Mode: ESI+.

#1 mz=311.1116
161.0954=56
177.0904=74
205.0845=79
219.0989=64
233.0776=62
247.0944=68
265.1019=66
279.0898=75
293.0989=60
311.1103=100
C15H19O7+; most likely C15H18O7 as [M+H]+. No structure assigned. RT = 302 s.
Fragment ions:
- 311.1103: precursor
- 205.0845: C12H13O3+
- 177.0904: C11H13O2+
- 161.0954: C11H13O+

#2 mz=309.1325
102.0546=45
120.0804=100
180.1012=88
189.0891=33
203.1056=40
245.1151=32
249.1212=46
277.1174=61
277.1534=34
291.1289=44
Fragments with one fitting formula: 120.0804 C8H10N+, 102.0546 C4H8NO2+. RT = 304 s

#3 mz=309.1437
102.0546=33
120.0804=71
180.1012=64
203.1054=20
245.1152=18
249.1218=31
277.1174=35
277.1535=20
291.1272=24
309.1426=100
[M+H]+ of C15H20N2O5; a weak lead is COC(=O)CC(N)C(=O)NC(Cc1ccccc1)C(=O)OC or something close to it. RT = 304 s.
Fragment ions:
- 309.1426: precursor
- 277.1174: C14H17N2O4+ (loss of CH4O)
- 249.1218: C13H17N2O3+ (loss of C2H4O2)
- 203.1054: C13H15O2+
- 180.1012: C10H14NO2+
- 120.0804: C8H10N+
- 102.0546: C4H8NO2+
Ranked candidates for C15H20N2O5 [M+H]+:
- COC(=O)CC(N)C(=O)NC(Cc1ccccc1)C(=O)OC (43%)
- something else (57%)

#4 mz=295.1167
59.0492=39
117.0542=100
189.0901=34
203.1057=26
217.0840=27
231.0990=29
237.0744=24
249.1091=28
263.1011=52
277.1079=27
Fragments with one fitting formula: 117.0542 C5H9O3+, 59.0492 C3H7O+. RT = 306 s

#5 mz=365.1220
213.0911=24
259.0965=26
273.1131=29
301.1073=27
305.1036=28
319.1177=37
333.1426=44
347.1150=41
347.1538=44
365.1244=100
C18H21O8+; most likely C18H20O8 as [M+H]+. No structure assigned. A better scan would help confirm this. RT = 307 s.
Fragment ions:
- 365.1244: precursor
- 319.1177: C17H19O6+ (loss of CH2O2)
- 301.1073: C17H17O5+ (loss of CH2O2 + H2O)
- 259.0965: C15H15O4+
- 213.0911: C14H13O2+

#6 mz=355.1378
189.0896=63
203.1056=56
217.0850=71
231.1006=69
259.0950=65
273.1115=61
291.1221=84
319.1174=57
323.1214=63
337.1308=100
C17H23O8+; most likely C17H22O8 as [M+H]+. No structure assigned. RT = 307 s.
Fragment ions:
- 319.1174: C17H19O6+ (loss of 2 H2O)
- 291.1221: C16H19O5+ (loss of CH2O2 + H2O)
- 273.1115: C16H17O4+ (loss of CH6O4)
- 259.0950: C15H15O4+ (loss of C2H8O4)
- 231.1006: C14H15O3+
- 217.0850: C13H13O3+
- 203.1056: C13H15O2+
- 189.0896: C12H13O2+

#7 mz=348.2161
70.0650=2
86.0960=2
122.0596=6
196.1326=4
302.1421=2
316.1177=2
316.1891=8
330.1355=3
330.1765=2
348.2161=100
C20H30NO4+; most likely C20H29NO4 as [M+H]+. No structure assigned. A better scan would help confirm this. RT = 310 s.
Fragment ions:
- 348.2161: precursor
- 316.1891: C19H26NO3+ (loss of CH4O)
- 196.1326: C11H18NO2+
- 122.0596: C7H8NO+
- 86.0960: C5H12N+
- 70.0650: C4H8N+

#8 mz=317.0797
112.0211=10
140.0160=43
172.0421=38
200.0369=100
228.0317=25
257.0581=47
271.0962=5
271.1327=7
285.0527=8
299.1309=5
C12H17N2O6S+; most likely C12H16N2O6S as [M+H]+. No structure assigned. Class: Carboxylic acids and derivatives. RT = 311 s.
Fragment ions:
- 285.0527: C11H13N2O5S+ (loss of CH4O)
- 257.0581: C10H13N2O4S+ (loss of C2H4O2)
- 228.0317: C9H10NO4S+ (loss of C3H7NO2)
- 200.0369: C8H10NO3S+
- 172.0421: C7H10NO2S+
- 140.0160: C6H6NOS+
- 112.0211: C5H6NS+

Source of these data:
Source given for the study: environmental samples
Extract: PPL solid-phase extraction
Method: laboratory 16
Material: algae extract 15% in marine DOM
Data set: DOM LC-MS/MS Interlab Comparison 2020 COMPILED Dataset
